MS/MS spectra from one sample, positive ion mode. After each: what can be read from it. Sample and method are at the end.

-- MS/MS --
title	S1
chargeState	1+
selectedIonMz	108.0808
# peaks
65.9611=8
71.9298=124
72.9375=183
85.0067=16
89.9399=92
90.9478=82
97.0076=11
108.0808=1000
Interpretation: Ion formula probably C7H10N+. It comes off at 0.3 min.

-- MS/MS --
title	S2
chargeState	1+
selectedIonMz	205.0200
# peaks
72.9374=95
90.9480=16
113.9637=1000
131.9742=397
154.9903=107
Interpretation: Likely inorganic or metal-containing ion. Confidence 0.80. It comes off at 2.2 min.

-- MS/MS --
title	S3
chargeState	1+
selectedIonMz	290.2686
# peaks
56.0500=62 <C3H6N+>
57.0703=43 <C4H9+>
58.0656=64 <C3H8N+>
71.0857=23 <C5H11+>
74.0603=87 <C3H8NO+>
85.1013=18
86.0603=13
88.0757=102 <C4H10NO+>
104.0704=15
118.0861=50 <C5H12NO2+>
122.0810=86 <C4H12NO3+>
242.2478=458 <C15H32NO+ (CH4O2 lost)>
243.2503=29
272.2586=28 <C16H34NO2+ (H2O lost)>
290.2685=1000 <C16H36NO3+ precursor>
Interpretation: Tentatively N,N-bis(2-hydroxyethyl)dodecan-1-amine oxide, CCCCCCCCCCCC[N+]([O-])(CCO)CCO or a related isomer (C16H35NO3, [M+H]+). Confidence 0.51. It comes off at 2.3 min.
Ranked candidates for C16H35NO3 [M+H]+: N,N-bis(2-hydroxyethyl)dodecan-1-amine oxide, CCCCCCCCCCCC[N+]([O-])(CCO)CCO (0.31) | something else (0.69)

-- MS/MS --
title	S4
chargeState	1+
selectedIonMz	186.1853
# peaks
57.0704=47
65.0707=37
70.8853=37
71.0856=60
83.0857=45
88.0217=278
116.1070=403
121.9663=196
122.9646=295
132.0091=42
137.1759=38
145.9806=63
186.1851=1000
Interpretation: C11H24NO+; most likely C11H23NO as [M+H]+. No structure assigned. It comes off at 2.5 min.

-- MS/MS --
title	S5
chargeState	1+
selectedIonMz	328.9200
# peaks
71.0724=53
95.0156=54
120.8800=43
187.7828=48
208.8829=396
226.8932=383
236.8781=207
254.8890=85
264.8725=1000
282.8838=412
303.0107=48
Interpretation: Likely inorganic or metal-containing ion. Confidence 0.80. It comes off at 2.5 min.

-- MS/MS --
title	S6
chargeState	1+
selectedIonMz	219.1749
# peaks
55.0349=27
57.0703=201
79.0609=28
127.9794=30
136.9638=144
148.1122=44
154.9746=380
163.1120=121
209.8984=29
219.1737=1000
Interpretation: C15H23O+; most likely C15H22O as [M+H]+. No structure assigned. It comes off at 2.6 min.

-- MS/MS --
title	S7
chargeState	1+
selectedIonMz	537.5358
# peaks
51.9878=18
69.9791=20
209.1043=23
281.2946=281 <C18H37N2+>
282.2787=1000 <C18H36NO+>
283.2832=53
299.3073=229
300.3103=36
336.7510=26
393.1904=28
Interpretation: Tentatively N-[2-(hexadecanoylamino)ethyl]hexadecanamide, CCCCCCCCCCCCCCCC(=O)NCCNC(=O)CCCCCCCCCCCCCCC or a related isomer (C34H68N2O2, [M+H]+). Class: Fatty Acyls. A better scan would help confirm this. Confidence 0.67. It comes off at 3.0 min.
Ranked candidates for C34H68N2O2 [M+H]+: N-[2-(hexadecanoylamino)ethyl]hexadecanamide, CCCCCCCCCCCCCCCC(=O)NCCNC(=O)CCCCCCCCCCCCCCC (0.67) | 2-hexyl-N-[2-(2-hexyldecanoylamino)ethyl]decanamide, CCCCCCCCC(CCCCCC)C(=O)NCCNC(=O)C(CCCCCC)CCCCCCCC (0.04) | something else (0.29)

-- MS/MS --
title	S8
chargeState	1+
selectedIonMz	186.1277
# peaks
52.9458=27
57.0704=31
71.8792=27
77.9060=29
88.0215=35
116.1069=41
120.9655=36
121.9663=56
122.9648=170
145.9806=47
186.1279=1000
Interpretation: Not annotated. It comes off at 3.0 min.

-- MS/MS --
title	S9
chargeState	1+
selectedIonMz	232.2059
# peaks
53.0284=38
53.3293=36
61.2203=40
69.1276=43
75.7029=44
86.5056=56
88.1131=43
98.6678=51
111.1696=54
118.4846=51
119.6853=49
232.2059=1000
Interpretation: Ion formula C16H26N+; adduct and structure open. A better scan would help confirm this. It comes off at 3.2 min.

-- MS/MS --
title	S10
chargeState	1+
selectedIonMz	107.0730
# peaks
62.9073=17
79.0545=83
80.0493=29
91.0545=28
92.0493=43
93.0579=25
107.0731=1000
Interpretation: No confident match or formula. It comes off at 4.1 min.

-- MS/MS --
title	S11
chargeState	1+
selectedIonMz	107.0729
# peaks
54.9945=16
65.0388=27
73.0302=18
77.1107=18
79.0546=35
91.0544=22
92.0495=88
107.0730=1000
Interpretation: Unknown. It comes off at 4.5 min.

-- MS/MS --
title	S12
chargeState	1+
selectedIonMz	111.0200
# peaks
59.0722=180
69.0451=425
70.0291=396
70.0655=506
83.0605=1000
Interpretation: No confident match or formula. It comes off at 5.5 min.

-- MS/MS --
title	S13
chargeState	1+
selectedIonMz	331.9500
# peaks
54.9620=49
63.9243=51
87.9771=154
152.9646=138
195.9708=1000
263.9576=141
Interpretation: Likely inorganic or metal-containing ion. Confidence 0.80. It comes off at 5.6 min.

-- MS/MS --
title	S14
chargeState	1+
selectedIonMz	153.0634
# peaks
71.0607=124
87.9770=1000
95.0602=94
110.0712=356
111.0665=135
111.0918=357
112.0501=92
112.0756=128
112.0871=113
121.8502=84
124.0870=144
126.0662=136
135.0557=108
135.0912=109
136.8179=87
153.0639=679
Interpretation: No annotation. It comes off at 5.7 min.

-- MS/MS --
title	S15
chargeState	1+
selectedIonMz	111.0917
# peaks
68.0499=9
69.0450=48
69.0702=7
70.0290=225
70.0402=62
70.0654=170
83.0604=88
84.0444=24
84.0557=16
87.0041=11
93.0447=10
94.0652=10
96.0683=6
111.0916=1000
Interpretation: Ion formula C6H11N2+; adduct and structure open. A better scan would help confirm this. It comes off at 5.8 min.

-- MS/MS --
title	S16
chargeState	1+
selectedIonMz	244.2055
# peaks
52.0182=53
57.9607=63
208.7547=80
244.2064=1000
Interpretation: Ion formula probably C17H26N+. It comes off at 5.8 min.

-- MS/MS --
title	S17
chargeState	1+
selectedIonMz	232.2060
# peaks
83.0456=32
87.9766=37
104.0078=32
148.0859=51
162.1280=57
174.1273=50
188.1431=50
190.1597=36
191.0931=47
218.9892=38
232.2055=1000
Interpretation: C16H26N+; most likely C16H25N as [M+H]+. No structure assigned. It comes off at 5.8 min.

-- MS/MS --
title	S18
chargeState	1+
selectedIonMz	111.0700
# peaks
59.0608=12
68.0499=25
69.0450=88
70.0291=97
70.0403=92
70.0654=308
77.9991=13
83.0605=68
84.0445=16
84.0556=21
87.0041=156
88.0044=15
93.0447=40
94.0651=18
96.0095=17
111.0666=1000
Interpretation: Unassigned. It comes off at 5.8 min.

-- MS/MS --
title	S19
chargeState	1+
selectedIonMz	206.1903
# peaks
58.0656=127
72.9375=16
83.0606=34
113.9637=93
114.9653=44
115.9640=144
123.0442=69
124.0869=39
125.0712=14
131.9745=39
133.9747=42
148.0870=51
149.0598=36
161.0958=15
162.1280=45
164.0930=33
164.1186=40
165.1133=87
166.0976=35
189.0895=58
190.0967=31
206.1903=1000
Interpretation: Ion formula probably C14H24N+. It comes off at 5.8 min.

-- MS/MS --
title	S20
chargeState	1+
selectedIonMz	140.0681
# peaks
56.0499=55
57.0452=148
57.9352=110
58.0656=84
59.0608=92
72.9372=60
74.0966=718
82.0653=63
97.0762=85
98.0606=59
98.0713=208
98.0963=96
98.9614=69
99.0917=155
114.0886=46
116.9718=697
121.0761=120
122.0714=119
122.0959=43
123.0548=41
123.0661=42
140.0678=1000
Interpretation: No annotation. It comes off at 5.9 min.

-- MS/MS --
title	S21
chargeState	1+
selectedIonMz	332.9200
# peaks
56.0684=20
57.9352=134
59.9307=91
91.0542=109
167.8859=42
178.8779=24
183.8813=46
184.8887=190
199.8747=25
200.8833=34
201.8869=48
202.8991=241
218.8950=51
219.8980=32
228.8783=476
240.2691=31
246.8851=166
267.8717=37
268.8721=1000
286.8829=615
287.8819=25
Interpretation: Likely inorganic or metal-containing ion. Confidence 0.80. It comes off at 6.0 min.

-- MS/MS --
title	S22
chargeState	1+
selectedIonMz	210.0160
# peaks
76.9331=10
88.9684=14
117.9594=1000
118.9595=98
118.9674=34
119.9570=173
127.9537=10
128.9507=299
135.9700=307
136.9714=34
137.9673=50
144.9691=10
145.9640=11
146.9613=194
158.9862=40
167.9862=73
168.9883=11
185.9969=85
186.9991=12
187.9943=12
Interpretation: Likely inorganic or metal-containing ion. Confidence 0.80. It comes off at 6.0 min.

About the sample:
Instrument: Q Exactive
Sample: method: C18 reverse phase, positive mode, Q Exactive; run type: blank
Dataset: CMI - SEED - Cecum Metabolomics
Tags: rat, cecum, SEED, CMI
